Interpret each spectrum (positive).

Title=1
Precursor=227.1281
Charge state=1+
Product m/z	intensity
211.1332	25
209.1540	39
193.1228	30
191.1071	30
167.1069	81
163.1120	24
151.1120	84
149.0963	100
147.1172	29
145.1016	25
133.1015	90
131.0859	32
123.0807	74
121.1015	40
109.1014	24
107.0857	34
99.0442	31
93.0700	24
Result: Mass differences fit 2 H2O to 191.1071, C2H4O2 to 167.1069, CH2O2 + H2O to 163.1120. Low-mass fragments fit 151.1120 C10H15O+, 149.0963 C10H13O+, 147.1172 C11H15+, 133.1015 C10H13+, 123.0807 C8H11O+, 121.1015 C9H13+, 107.0857 C8H11+, 99.0442 C5H7O2+. Observed at 2.6 min.

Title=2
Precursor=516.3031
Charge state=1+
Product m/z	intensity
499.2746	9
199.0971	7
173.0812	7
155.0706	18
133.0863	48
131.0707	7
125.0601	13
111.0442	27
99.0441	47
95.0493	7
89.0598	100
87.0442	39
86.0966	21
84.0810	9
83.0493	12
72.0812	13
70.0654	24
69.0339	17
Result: Tentative composition C22H46NO12+. Confidence 0.69. Observed at 2.6 min.

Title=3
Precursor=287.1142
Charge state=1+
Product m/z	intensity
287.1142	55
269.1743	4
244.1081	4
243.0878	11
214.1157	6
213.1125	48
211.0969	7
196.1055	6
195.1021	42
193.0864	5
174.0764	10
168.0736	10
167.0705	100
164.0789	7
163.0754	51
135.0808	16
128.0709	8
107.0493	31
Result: [M+H]+ of C14H14N4O3; best candidate, uncertain: 10-(2-hydroxyethyl)-7,8-dimethylbenzo[g]pteridine-2,4-dione, Cc1cc2nc3c(=O)[nH]c(=O)nc-3n(CCO)c2cc1C. Likely class: Pteridines and derivatives. Confidence 0.53. Observed at 2.6 min.
Structure candidates for C14H14N4O3 [M+H]+, most likely first: 10-(2-hydroxyethyl)-7,8-dimethylbenzo[g]pteridine-2,4-dione, Cc1cc2nc3c(=O)[nH]c(=O)nc-3n(CCO)c2cc1C, p=0.53; Cc1cc2nc3nc(O)n(CCO)c(=O)c3nc2cc1C (in silico), p=0.03; other, p=0.44

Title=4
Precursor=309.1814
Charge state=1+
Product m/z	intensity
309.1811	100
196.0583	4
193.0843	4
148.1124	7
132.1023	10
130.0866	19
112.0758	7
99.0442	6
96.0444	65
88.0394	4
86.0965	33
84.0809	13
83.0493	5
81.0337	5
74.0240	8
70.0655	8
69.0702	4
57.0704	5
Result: Tentative composition C16H25N2O4+. Likely class: Carboxylic acids and derivatives. Confidence 0.71. Observed at 2.6 min.

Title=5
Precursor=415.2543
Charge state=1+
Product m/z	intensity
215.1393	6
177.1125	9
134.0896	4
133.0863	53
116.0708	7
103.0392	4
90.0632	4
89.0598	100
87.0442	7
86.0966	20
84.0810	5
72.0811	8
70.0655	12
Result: Low-mass fragments fit 133.0863 C6H13O3+, 116.0708 C5H10NO2+, 89.0598 C4H9O2+, 87.0442 C4H7O2+, 86.0966 C5H12N+, 72.0811 C4H10N+, 70.0655 C4H8N+. Observed at 2.5 min.

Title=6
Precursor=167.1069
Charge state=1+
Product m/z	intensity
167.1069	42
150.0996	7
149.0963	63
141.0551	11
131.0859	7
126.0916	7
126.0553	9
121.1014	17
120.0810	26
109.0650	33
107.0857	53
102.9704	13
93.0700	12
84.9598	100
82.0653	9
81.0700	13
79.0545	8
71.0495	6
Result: Mass differences fit H2O to 149.0963, CH2O2 to 121.1014, C2H4O2 to 107.0857. Low-mass fragments fit 149.0963 C10H13O+, 121.1014 C9H13+, 120.0810 C8H10N+, 109.0650 C7H9O+, 107.0857 C8H11+, 93.0700 C7H9+, 81.0700 C6H9+, 79.0545 C6H7+. Observed at 2.6 min.

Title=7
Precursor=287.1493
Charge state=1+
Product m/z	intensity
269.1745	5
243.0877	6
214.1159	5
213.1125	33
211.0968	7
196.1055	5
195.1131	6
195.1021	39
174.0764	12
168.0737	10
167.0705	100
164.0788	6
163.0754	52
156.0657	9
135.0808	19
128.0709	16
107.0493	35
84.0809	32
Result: Low-mass fragments fit 135.0808 C9H11O+, 128.0709 C6H10NO2+, 107.0493 C7H7O+, 84.0809 C5H10N+. Observed at 2.6 min.

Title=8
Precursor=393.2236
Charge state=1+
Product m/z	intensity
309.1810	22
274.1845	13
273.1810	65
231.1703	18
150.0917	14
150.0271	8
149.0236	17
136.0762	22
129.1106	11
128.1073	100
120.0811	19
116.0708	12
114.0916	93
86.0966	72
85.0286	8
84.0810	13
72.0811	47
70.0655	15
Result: Mass differences fit C6H10O5 to 231.1703. Assigned ions: 273.1810 C13H25N2O4+, 128.1073 C7H14NO+, 114.0916 C6H12NO+, 86.0966 C5H12N+. Likely formula C17H32N2O8 ([M+H]+, ion C17H33N2O8+). Likely class: Carboxylic acids and derivatives. Confidence 0.84. Observed at 2.6 min.

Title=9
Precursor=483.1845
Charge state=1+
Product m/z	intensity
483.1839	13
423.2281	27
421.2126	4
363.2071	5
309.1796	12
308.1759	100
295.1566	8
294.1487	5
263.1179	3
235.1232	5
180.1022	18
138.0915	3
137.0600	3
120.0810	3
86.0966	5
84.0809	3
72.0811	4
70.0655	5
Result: Likely CC(CCc1ccc(O)cc1)OC1OC(COC2OCC(O)(CO)C2O)C(O)C(O)C1O or a close isomer (C21H32O11, [M+Na]+). Another ion of the same compound would help confirm this. Confidence 0.76. Observed at 2.6 min.

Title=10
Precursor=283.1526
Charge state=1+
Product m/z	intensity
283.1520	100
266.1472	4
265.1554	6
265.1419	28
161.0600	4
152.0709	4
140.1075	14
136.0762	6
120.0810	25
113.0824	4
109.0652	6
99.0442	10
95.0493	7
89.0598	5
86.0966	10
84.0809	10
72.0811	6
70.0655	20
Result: Mass differences fit H2O to 265.1419. Low-mass fragments fit 140.1075 C8H14NO+, 120.0810 C8H10N+, 99.0442 C5H7O2+, 95.0493 C6H7O+, 86.0966 C5H12N+, 84.0809 C5H10N+, 72.0811 C4H10N+, 70.0655 C4H8N+. Observed at 2.5 min.

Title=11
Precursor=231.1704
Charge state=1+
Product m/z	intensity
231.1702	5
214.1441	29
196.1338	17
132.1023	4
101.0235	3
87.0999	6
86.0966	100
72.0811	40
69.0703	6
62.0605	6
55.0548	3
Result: Mass differences fit NH3 to 214.1441, H2O + NH3 to 196.1338. Fragment formulas: 86.0966 C5H12N+, 72.0811 C4H10N+. Likely formula C11H22N2O3 ([M+H]+, ion C11H23N2O3+). Likely class: Carboxylic acids and derivatives. Confidence 0.98. Observed at 2.5 min.
Structure candidates for C11H22N2O3 [M+H]+, most likely first: Valylleucine, CC(C)CC(NC(=O)C(N)C(C)C)C(=O)O, p=0.17; ValylIsoleucine, CCC(C)C(NC(=O)C(N)C(C)C)C(=O)O, p=0.11; other, p=0.72

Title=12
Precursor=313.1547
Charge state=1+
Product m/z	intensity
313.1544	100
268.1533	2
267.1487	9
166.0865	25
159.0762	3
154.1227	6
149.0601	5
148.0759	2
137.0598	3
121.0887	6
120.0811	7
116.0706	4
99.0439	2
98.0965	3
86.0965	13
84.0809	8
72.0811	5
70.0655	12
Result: Mass differences fit CH2O2 to 267.1487. Likely formula C18H20N2O3 ([M+H]+, ion C18H21N2O3+). Likely class: Carboxylic acids and derivatives. This scan alone may not settle the call. Confidence 0.86. Observed at 2.5 min.
Structure candidates for C18H20N2O3 [M+H]+, most likely first: Phe-Phe, NC(Cc1ccccc1)C(=O)NC(Cc1ccccc1)C(=O)O, p=0.38; other, p=0.62

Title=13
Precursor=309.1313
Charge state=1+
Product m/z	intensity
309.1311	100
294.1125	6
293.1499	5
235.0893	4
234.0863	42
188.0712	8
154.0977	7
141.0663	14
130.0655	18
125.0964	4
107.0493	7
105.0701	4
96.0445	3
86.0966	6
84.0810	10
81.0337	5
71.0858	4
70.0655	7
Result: Low-mass fragments fit 154.0977 C7H12N3O+, 141.0663 C6H9N2O2+, 130.0655 C9H8N+, 107.0493 C7H7O+, 86.0966 C5H12N+, 84.0810 C5H10N+, 81.0337 C5H5O+, 70.0655 C4H8N+. Observed at 2.6 min.

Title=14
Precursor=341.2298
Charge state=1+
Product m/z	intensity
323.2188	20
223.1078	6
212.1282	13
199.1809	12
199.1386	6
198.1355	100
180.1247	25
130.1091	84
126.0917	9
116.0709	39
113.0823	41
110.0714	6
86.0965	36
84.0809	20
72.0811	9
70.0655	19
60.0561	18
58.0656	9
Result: Mass differences fit H2O to 323.2188. Tentative composition C15H29N6O3+. Confidence 0.51. Observed at 2.5 min.

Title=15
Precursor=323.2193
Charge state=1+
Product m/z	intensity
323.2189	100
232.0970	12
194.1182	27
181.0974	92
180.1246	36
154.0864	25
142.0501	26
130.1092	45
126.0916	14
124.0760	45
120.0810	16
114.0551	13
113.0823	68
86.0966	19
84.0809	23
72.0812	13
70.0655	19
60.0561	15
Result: Low-mass fragments fit 120.0810 C8H10N+, 114.0551 C5H8NO2+, 113.0823 C4H9N4+, 86.0966 C5H12N+, 84.0809 C5H10N+, 72.0812 C4H10N+, 70.0655 C4H8N+. Ranked ion formulas (unconfirmed): C15H27N6O2+ 0.80. If right, neutral C15H26N6O2, [M+H]+. Observed at 2.5 min.

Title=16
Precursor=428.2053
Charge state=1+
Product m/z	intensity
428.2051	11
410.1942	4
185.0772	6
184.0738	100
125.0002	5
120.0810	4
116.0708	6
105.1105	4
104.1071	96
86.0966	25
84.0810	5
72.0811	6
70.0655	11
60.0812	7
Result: Main product ions: 184.0738 C5H15NO4P+, 116.0708 C5H10NO2+, 104.1071 C5H14NO+, 86.0966 C5H12N+, 70.0655 C4H8N+, 60.0812 C3H10N+. Likely the lipid LPC 9:1;O2 (C17H34NO9P, [M+H]+). Confidence 0.77. Observed at 2.6 min.

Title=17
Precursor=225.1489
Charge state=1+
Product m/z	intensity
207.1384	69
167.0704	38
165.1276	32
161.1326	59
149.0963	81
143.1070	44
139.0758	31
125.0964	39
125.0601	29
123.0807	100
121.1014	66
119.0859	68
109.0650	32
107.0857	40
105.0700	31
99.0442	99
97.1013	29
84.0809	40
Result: Mass differences fit H2O to 207.1384, C2H4O2 to 165.1276, CH2O2 + H2O to 161.1326. Low-mass fragments fit 161.1326 C12H17+, 149.0963 C10H13O+, 143.1070 C8H15O2+, 123.0807 C8H11O+, 121.1014 C9H13+, 119.0859 C9H11+, 107.0857 C8H11+, 99.0442 C5H7O2+. Observed at 2.5 min.

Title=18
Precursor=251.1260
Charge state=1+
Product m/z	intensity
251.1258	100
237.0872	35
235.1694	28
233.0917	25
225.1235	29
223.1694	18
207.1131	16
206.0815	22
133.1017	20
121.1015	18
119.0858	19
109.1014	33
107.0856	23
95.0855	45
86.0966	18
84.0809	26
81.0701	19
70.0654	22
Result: Low-mass fragments fit 121.1015 C9H13+, 109.1014 C8H13+, 107.0856 C8H11+, 95.0855 C7H11+, 86.0966 C5H12N+, 84.0809 C5H10N+, 81.0701 C6H9+, 70.0654 C4H8N+. Observed at 2.5 min.

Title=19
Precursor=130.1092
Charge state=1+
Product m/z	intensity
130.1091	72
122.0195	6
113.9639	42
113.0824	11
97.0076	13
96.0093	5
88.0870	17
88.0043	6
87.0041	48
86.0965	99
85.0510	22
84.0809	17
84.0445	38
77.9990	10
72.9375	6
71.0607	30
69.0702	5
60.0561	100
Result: Mass differences fit NH3 to 113.0824, C2H7N to 85.0510. Likely formula C4H11N5 ([M+H]+, ion C4H12N5+). Observed at 2.6 min.

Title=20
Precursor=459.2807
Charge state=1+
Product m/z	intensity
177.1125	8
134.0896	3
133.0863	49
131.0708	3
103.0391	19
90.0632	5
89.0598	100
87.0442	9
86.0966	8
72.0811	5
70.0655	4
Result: [M+H]+ of C20H42O11, probably decaethylene glycol, OCCOCCOCCOCCOCCOCCOCCOCCOCCOCCO. Likely class: Organooxygen compounds. Confidence 0.79. Observed at 2.6 min.
Structure candidates for C20H42O11 [M+H]+, most likely first: decaethylene glycol, OCCOCCOCCOCCOCCOCCOCCOCCOCCOCCO, p=0.79; other, p=0.21

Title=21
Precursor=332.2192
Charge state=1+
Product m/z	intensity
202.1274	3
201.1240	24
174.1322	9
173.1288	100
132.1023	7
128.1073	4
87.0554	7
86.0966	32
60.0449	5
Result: Tentatively Ser-Ile-Leu, CCC(C)C(NC(=O)C(N)CO)C(=O)NC(CC(C)C)C(=O)O or a related isomer (C15H29N3O5, [M+H]+). Likely class: Carboxylic acids and derivatives. Confidence 0.51. Observed at 2.5 min.
Structure candidates for C15H29N3O5 [M+H]+, most likely first: Ser-Ile-Ile, CCC(C)C(NC(=O)C(NC(=O)C(N)CO)C(C)CC)C(=O)O, p=0.16; Ser-Ile-Leu, CCC(C)C(NC(=O)C(N)CO)C(=O)NC(CC(C)C)C(=O)O, p=0.10; Ser-Leu-Leu, CC(C)CC(NC(=O)C(CC(C)C)NC(=O)C(N)CO)C(=O)O, p=0.04; Ser-Leu-Ile, CCC(C)C(NC(=O)C(CC(C)C)NC(=O)C(N)CO)C(=O)O, p=0.04; other, p=0.66

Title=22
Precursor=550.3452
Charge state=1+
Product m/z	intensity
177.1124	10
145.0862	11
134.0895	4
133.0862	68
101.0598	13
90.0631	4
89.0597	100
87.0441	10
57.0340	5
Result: Tentatively OCCOCCOCCOCC(COCCOCCO)(COCCOCCO)COCCOCCO or a related isomer (C23H48O13, [M+NH4]+). Confidence 0.51. Observed at 2.6 min.

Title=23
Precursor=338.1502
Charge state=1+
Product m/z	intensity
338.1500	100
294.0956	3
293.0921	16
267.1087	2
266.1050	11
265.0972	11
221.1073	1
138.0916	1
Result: Mass differences fit C2H7N to 293.0921. Peaks explained: 293.0921 C17H13N2O3+, 265.0972 C16H13N2O2+. [M+H]+ of C19H19N3O3, probably Zolpidem carboxylic acid, Cc1ccc2nc(-c3ccc(C(=O)O)cc3)c(CC(=O)N(C)C)n2c1. Likely class: Azoles. Confidence 0.86. Observed at 2.5 min.
Structure candidates for C19H19N3O3 [M+H]+, most likely first: Zolpidem carboxylic acid, Cc1ccc2nc(-c3ccc(C(=O)O)cc3)c(CC(=O)N(C)C)n2c1, p=0.86; Cc1ccc(-c2nc3ccc(C(=O)O)cn3c2CC(=O)N(C)C)cc1, p=0.09; other, p=0.05

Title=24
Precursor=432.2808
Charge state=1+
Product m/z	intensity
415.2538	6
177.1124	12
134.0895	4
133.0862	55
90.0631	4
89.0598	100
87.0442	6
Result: [M+NH4]+ of C18H38O10, probably Nonaethylene glycol, OCCOCCOCCOCCOCCOCCOCCOCCOCCO. Likely class: Organooxygen compounds. Confidence 0.88. Observed at 2.5 min.
Structure candidates for C18H38O10 [M+NH4]+, most likely first: Nonaethylene glycol, OCCOCCOCCOCCOCCOCCOCCOCCOCCO, p=0.88; other, p=0.12

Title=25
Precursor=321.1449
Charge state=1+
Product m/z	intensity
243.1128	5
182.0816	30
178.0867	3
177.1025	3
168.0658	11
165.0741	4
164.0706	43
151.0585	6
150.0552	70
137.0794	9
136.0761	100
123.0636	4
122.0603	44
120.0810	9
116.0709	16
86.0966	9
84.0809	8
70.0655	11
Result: Tentative composition C16H21N2O5+. This spectrum alone may not be enough to confirm it. Confidence 0.67. Observed at 2.5 min.

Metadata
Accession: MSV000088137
